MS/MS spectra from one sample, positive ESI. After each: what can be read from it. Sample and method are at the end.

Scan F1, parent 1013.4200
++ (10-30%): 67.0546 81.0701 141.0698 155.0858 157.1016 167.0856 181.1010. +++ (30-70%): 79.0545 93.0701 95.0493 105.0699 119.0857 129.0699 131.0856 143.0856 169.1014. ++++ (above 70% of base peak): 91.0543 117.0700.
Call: Low-mass fragments fit 169.1014 C13H13+, 157.1016 C12H13+, 155.0858 C12H11+, 143.0856 C11H11+, 141.0698 C11H9+, 131.0856 C10H11+, 129.0699 C10H9+, 119.0857 C9H11+, 117.0700 C9H9+, 105.0699 C8H9+, 95.0493 C6H7O+, 93.0701 C7H9+, 91.0543 C7H7+, 81.0701 C6H9+, 79.0545 C6H7+, 67.0546 C5H7+. RT = 3.8 min

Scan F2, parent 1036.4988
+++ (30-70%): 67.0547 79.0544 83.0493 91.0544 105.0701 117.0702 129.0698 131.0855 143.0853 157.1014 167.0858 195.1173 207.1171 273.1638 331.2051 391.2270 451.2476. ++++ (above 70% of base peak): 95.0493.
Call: Low-mass fragments fit 157.1014 C12H13+, 143.0853 C11H11+, 131.0855 C10H11+, 129.0698 C10H9+, 117.0702 C9H9+, 105.0701 C8H9+, 95.0493 C6H7O+, 91.0544 C7H7+, 83.0493 C5H7O+, 79.0544 C6H7+, 67.0547 C5H7+. RT = 3.8 min

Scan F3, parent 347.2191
+++ (30-70%): 69.0703 [C5H9+] 81.0700 [C6H9+] 83.0857 [C6H11+] 93.0699 [C7H9+] 97.1012 [C7H13+] 105.0337 [C7H5O+] 107.0857 [C8H11+] 109.1013 [C8H13+] 121.1014 [C9H13+] 123.0811 [C8H11O+] 125.0964 [C8H13O+] 141.0912 [C8H13O2+] 149.0596 [C9H9O2+ loss of C10H23NaO2] 175.0967 [C8H15O4+ loss of C11H17Na] 293.2105 [C18H29O3+ loss of CH3NaO] 313.2373 347.2199 [C19H32NaO4+ (precursor)]. ++++ (above 70% of base peak): 95.0857 [C7H11+].
Call: Ion C19H32NaO4+, likely [M+Na]+ of C19H32O4; structure open. A better scan would help confirm this. Estimated probability 0.75. RT = 3.8 min

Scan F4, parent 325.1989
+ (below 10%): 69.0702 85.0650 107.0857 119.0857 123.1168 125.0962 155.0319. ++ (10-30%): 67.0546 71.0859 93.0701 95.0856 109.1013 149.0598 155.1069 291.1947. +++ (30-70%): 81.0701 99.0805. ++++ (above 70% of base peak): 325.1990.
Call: Low-mass fragments fit 155.1069 C9H15O2+, 125.0962 C8H13O+, 123.1168 C9H15+, 119.0857 C9H11+, 109.1013 C8H13+, 107.0857 C8H11+, 99.0805 C6H11O+, 95.0856 C7H11+, 93.0701 C7H9+, 85.0650 C5H9O+, 81.0701 C6H9+, 71.0859 C5H11+, 69.0702 C5H9+, 67.0546 C5H7+. Ranked ion formulas (unconfirmed): C16H30NaO5+, score 0.28. RT = 3.8 min

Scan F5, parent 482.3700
+ (below 10%): 91.0543 [C7H7+] 93.0698 [C7H9+] 95.0856 [C7H11+] 101.0962 [C6H13O+] 107.0856 [C8H11+] 117.0697 [C9H9+] 117.0911 [C6H13O2+] 119.0853 [C9H11+] 125.0961 [C8H13O+] 149.0600 [C9H9O2+] 447.3490. ++ (10-30%): 81.0701 [C6H9+] 99.0805 [C6H11O+] 115.0754 [C6H11O2+] 163.0756 [C10H11O2+]. +++ (30-70%): 59.0496 [C3H7O+] 157.1225 [C9H17O2+]. ++++ (above 70% of base peak): 57.0340 [C3H5O+].
Call: Ion C24H52NO8+, likely [M+NH4]+ of C24H48O8; structure open. Estimated probability 0.85. RT = 3.8 min.
Possible structures for C24H48O8 [M+NH4]+ (probability): C=CCOCC(C)OCC(C)OCC(C)OCC(C)OCC(C)OCC(C)OCC(C)O (in silico) (0.10); 1,5,9,13,17,21,25,29-octaoxacyclodotriacontane, C1COCCCOCCCOCCCOCCCOCCCOCCCOCCCOC1 (0.08); none of these (0.82)

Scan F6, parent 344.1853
+++ (30-70%): 57.0704 [C4H9+] 67.0546 [C5H7+] 81.0701 [C6H9+] 83.0857 [C6H11+] 93.0700 [C7H9+] 97.1012 [C7H13+] 105.0336 [C7H5O+] 107.0855 [C8H11+] 125.0962 [C8H13O+] 137.0962 [C9H13O+] 149.0598 [C9H9O2+ loss of C11H17NO2] 155.1067 [C9H15O2+ loss of C11H11NO2] 189.1122 [C9H17O4+ loss of C11H9N] 227.1283 [C12H19O4+ loss of C8H7N]. ++++ (above 70% of base peak): 95.0856 [C7H11+] 109.1013 [C8H13+] 151.0755 [C9H11O2+ loss of C11H15NO2] 163.0754 [C10H11O2+ loss of C10H15NO2].
Call: Ion C20H26NO4+, likely [M+NH4]+ of C20H22O4; structure open. Estimated probability 0.85. RT = 3.8 min

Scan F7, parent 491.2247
+ (below 10%): 81.0703 [C6H9+] 83.0857 [C6H11+] 89.0597 [C4H9O2+] 93.0697 [C7H9+] 95.0856 [C7H11+] 105.0336 [C7H5O+] 107.0856 [C8H11+] 109.1013 [C8H13+] 121.1011 [C9H13+] 125.0964 [C8H13O+] 157.0840 [C6H14NaO3+] 163.0756 [C10H11O2+] 261.1096 [C13H18NaO4+] 369.1888 [C17H30NaO7+ loss of C7H6O2]. ++ (10-30%): 149.0597 [C9H9O2+] 271.1150 [C11H20NaO6+] 375.1430 [C18H24NaO7+ loss of C6H12O2]. ++++ (above 70% of base peak): 491.2253 [C24H36NaO9+ (precursor)].
Call: Ion C24H36NaO9+, likely [M+Na]+ of C24H36O9; structure open. Estimated probability 0.89. RT = 3.8 min

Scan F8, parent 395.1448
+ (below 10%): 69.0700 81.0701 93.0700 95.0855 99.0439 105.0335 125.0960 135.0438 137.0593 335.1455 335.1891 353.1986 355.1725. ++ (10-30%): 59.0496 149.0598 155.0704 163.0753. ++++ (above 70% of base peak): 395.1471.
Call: Ranked ion formulas (unconfirmed): C18H23N2O8+, score 0.57. Top candidate: [M+H]+ of C18H22N2O8. Assuming C18H23N2O8+: fragment formulas: 163.0753 C10H11O2+, 155.0704 C8H11O3+, 149.0598 C9H9O2+, 137.0593 C8H9O2+, 135.0438 C8H7O2+, 125.0960 C8H13O+, 105.0335 C7H5O+, 99.0439 C5H7O2+, 95.0855 C7H11+, 93.0700 C7H9+, 81.0701 C6H9+, 69.0700 C5H9+, 59.0496 C3H7O+. RT = 3.8 min

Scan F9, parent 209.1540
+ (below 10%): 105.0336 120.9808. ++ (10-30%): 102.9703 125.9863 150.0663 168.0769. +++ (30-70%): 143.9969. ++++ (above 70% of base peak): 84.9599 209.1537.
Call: Ion C13H21O2+, likely [M+H]+ of C13H20O2; structure open. Some main peaks are unassigned, so the spectrum may be mixed. RT = 3.8 min

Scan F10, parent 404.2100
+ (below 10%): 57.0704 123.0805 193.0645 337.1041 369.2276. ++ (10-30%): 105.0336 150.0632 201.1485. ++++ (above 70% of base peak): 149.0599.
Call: Low-mass fragments fit 123.0805 C8H11O+. Ranked ion formulas (unconfirmed): C19H34NO6S+, score 0.19. RT = 3.8 min

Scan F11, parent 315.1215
++ (10-30%): 105.0335 [C7H5O+ benzoyl] 150.0630. ++++ (above 70% of base peak): 149.0597 [C9H9O2+ (*CCOC(=O)c1ccccc1)].
Call: [M+H]+ of C18H18O5, probably Diethylene glycol dibenzoate, O=C(OCCOCCOC(=O)c1ccccc1)c1ccccc1. Estimated probability 0.84. RT = 3.8 min.
Possible structures for C18H18O5 [M+H]+ (probability): Diethylene glycol dibenzoate, O=C(OCCOCCOC(=O)c1ccccc1)c1ccccc1 (0.84); none of these (0.16)

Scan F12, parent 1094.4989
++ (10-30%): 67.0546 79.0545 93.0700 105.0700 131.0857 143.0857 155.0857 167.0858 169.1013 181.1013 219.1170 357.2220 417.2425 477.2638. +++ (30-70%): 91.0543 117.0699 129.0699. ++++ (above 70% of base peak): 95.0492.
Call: Low-mass fragments fit 169.1013 C13H13+, 155.0857 C12H11+, 143.0857 C11H11+, 131.0857 C10H11+, 129.0699 C10H9+, 117.0699 C9H9+, 105.0700 C8H9+, 95.0492 C6H7O+, 93.0700 C7H9+, 91.0543 C7H7+, 79.0545 C6H7+, 67.0546 C5H7+. RT = 3.8 min

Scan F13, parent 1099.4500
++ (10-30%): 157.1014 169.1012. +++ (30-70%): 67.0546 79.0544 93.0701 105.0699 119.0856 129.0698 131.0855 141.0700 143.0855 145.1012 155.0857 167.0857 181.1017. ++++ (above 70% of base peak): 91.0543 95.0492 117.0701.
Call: Low-mass fragments fit 169.1012 C13H13+, 157.1014 C12H13+, 155.0857 C12H11+, 145.1012 C11H13+, 143.0855 C11H11+, 141.0700 C11H9+, 131.0855 C10H11+, 129.0698 C10H9+, 119.0856 C9H11+, 117.0701 C9H9+, 105.0699 C8H9+, 95.0492 C6H7O+, 93.0701 C7H9+, 91.0543 C7H7+, 79.0544 C6H7+, 67.0546 C5H7+. RT = 3.8 min

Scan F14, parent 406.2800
+ (below 10%): 83.0857 [C6H11+] 107.0854 [C8H11+] 109.1012 [C8H13+] 145.1224 [C8H17O2+] 149.0599 [C9H9O2+] 171.1017 [C9H15O3+] 246.1420 372.2469. ++ (10-30%): 57.0704 [C4H9+] 97.1013 [C7H13+] 127.1118 [C8H15O+] 202.1519 371.2432 [C20H35O6+ loss of H2O + NH3]. +++ (30-70%): 125.0962 [C8H13O+] 189.1122 [C9H17O4+] 227.1280 245.1383 [C12H21O5+ loss of C8H19NO2]. ++++ (above 70% of base peak): 201.1485 [C11H21O3+].
Call: Best ion formula, uncertain: C20H40NO7+. RT = 3.9 min

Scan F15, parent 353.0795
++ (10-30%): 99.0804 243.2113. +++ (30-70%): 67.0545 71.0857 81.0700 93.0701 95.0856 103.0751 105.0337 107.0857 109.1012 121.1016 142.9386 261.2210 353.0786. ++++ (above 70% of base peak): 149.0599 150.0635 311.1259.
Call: Low-mass fragments fit 121.1016 C9H13+, 109.1012 C8H13+, 107.0857 C8H11+, 99.0804 C6H11O+, 95.0856 C7H11+, 93.0701 C7H9+, 81.0700 C6H9+, 71.0857 C5H11+, 67.0545 C5H7+. RT = 3.9 min

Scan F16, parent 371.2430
+ (below 10%): 81.0701 [C6H9+] 111.0805 [C7H11O+] 135.0805 [C9H11O+] 153.0910 [C9H13O2+]. ++ (10-30%): 55.0548 [C4H7+] 67.0546 [C5H7+] 83.0857 [C6H11+] 93.0700 [C7H9+] 107.0856 [C8H11+] 109.1013 [C8H13+] 171.1017 [C9H15O3+] 227.1280 [C12H19O4+ loss of C8H16O2]. +++ (30-70%): 97.1013 [C7H13+] 127.1118 [C8H15O+] 189.1122 [C9H17O4+ loss of C11H18O2] 371.2427 [C20H35O6+ (precursor)]. ++++ (above 70% of base peak): 57.0704 [C4H9+] 125.0962 [C8H13O+].
Call: Best ion formula, uncertain: C20H35O6+. Estimated probability 0.88. RT = 3.9 min

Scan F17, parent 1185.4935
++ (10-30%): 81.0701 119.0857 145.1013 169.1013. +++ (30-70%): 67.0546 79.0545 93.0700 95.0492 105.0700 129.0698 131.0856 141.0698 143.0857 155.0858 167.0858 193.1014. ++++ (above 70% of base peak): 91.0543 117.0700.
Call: Low-mass fragments fit 169.1013 C13H13+, 155.0858 C12H11+, 145.1013 C11H13+, 143.0857 C11H11+, 141.0698 C11H9+, 131.0856 C10H11+, 129.0698 C10H9+, 119.0857 C9H11+, 117.0700 C9H9+, 105.0700 C8H9+, 95.0492 C6H7O+, 93.0700 C7H9+, 91.0543 C7H7+, 81.0701 C6H9+, 79.0545 C6H7+, 67.0546 C5H7+. RT = 3.9 min

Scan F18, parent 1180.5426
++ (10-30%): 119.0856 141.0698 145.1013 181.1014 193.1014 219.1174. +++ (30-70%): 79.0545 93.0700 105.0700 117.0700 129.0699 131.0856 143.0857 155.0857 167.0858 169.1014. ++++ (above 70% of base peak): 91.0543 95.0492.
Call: Low-mass fragments fit 169.1014 C13H13+, 155.0857 C12H11+, 145.1013 C11H13+, 143.0857 C11H11+, 141.0698 C11H9+, 131.0856 C10H11+, 129.0699 C10H9+, 119.0856 C9H11+, 117.0700 C9H9+, 105.0700 C8H9+, 95.0492 C6H7O+, 93.0700 C7H9+, 91.0543 C7H7+, 79.0545 C6H7+. RT = 3.9 min

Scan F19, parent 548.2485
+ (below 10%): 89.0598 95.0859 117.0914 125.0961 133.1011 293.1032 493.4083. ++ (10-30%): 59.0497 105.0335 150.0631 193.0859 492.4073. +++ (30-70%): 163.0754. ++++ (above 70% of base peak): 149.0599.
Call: Low-mass fragments fit 133.1011 C10H13+, 125.0961 C8H13O+, 117.0914 C6H13O2+, 95.0859 C7H11+, 89.0598 C4H9O2+, 59.0497 C3H7O+. Ranked ion formulas (unconfirmed): C28H38NO10+, score 0.47. RT = 3.9 min

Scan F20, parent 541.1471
+ (below 10%): 57.0340 [C3H5O+] 81.0700 [C6H9+] 87.0443 [C4H7O2+] 93.0699 [C7H9+] 143.1068 [C8H15O2+] 235.0971 [C13H15O4+]. ++ (10-30%): 59.0496 [C3H7O+] 89.0598 [C4H9O2+] 107.0856 [C8H11+] 109.1013 [C8H13+] 125.0963 [C8H13O+] 133.0858 [C6H13O3+] 147.0444 [C9H7O2+] 150.0630 191.0703 [C11H11O3+] 541.1481 [C26H30KO10+ (precursor)]. +++ (30-70%): 105.0336 [C7H5O+]. ++++ (above 70% of base peak): 149.0599 [C9H9O2+].
Call: Best ion formula, uncertain: C26H30KO10+. Another ion of the same compound would help confirm this. Estimated probability 0.55. RT = 3.9 min

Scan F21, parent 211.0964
+ (below 10%): 106.0370. ++ (10-30%): 150.0633. +++ (30-70%): 105.0336 [C7H5O+ loss of C4H10O3]. ++++ (above 70% of base peak): 149.0599 [C9H9O2+ loss of C2H6O2].
Call: Tentatively 2-(2-Hydroxyethoxy)ethyl benzoate, O=C(OCCOCCO)c1ccccc1 or a related isomer (C11H14O4, [M+H]+). Class: Benzene and substituted derivatives. Estimated probability 0.52. RT = 4.0 min.
Possible structures for C11H14O4 [M+H]+ (probability): 2-(2-Hydroxyethoxy)ethyl benzoate, O=C(OCCOCCO)c1ccccc1 (0.44); none of these (0.56)

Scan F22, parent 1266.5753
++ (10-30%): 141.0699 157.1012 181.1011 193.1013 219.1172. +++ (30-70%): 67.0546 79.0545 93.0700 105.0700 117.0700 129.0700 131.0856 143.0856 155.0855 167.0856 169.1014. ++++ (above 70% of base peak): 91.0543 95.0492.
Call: Low-mass fragments fit 169.1014 C13H13+, 157.1012 C12H13+, 155.0855 C12H11+, 143.0856 C11H11+, 141.0699 C11H9+, 131.0856 C10H11+, 129.0700 C10H9+, 117.0700 C9H9+, 105.0700 C8H9+, 95.0492 C6H7O+, 93.0700 C7H9+, 91.0543 C7H7+, 79.0545 C6H7+, 67.0546 C5H7+. RT = 4.0 min

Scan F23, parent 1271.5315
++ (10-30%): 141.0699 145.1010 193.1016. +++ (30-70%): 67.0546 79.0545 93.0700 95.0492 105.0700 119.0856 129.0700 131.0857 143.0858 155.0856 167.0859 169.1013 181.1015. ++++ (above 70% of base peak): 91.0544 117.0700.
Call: Low-mass fragments fit 169.1013 C13H13+, 155.0856 C12H11+, 145.1010 C11H13+, 143.0858 C11H11+, 141.0699 C11H9+, 131.0857 C10H11+, 129.0700 C10H9+, 119.0856 C9H11+, 117.0700 C9H9+, 105.0700 C8H9+, 95.0492 C6H7O+, 93.0700 C7H9+, 91.0544 C7H7+, 79.0545 C6H7+, 67.0546 C5H7+. RT = 4.0 min

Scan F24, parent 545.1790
+ (below 10%): 59.0496 [C3H7O+] 81.0700 [C6H9+] 83.0857 [C6H11+] 93.0701 [C7H9+] 95.0856 [C7H11+] 99.0443 [C5H7O2+] 107.0856 [C8H11+] 447.3495. ++ (10-30%): 89.0598 109.1014 [C8H13+] 119.0493 [C8H7O+] 125.0962 [C8H13O+] 133.0863 423.1428. +++ (30-70%): 105.0336 [C7H5O+] 147.0441 [C9H7O2+] 149.0600 [C9H9O2+]. ++++ (above 70% of base peak): 545.1785 [C27H33N2O6S2+ (precursor)].
Call: Best ion formula, uncertain: C27H33N2O6S2+. The call may need more than this one scan. Estimated probability 0.51. RT = 4.0 min

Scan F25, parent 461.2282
+ (below 10%): 57.0703 [C4H9+] 81.0700 [C6H9+] 105.0336 [C7H5O+] 107.0856 [C8H11+] 163.0755 [C10H11O2+] 177.0288 [C4H11NaO4P+] 277.1429 359.1600 [C15H29NaO6P+ loss of C5H10O2] 387.1547 [C16H29NaO7P+ loss of C4H10O] 389.1722 405.1670 [C16H31NaO8P+ loss of C4H8]. ++ (10-30%): 119.0856 [C9H11+] 149.0597 [C9H9O2+] 175.0133 [C4H9NaO4P+] 179.0679 [C8H12NaO3+] 259.0337 [C8H13NaO6P+] 315.0966 [C12H21NaO6P+ loss of C8H18O2]. ++++ (above 70% of base peak): 461.2276 [C20H39NaO8P+ (precursor)].
Call: Ion C20H39NaO8P+, likely [M+Na]+ of C20H39O8P; structure open. Another ion of the same compound would help confirm this. Estimated probability 0.74. RT = 4.0 min

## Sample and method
Organism or sample type: Homo sapiens
Mass spectrometer: Q Exactive
Sample: time: day 2; extract: ethanol-water (9:1); material: oral cavity swab; method: C18 reverse phase, positive ESI, Q Exactive
MassIVE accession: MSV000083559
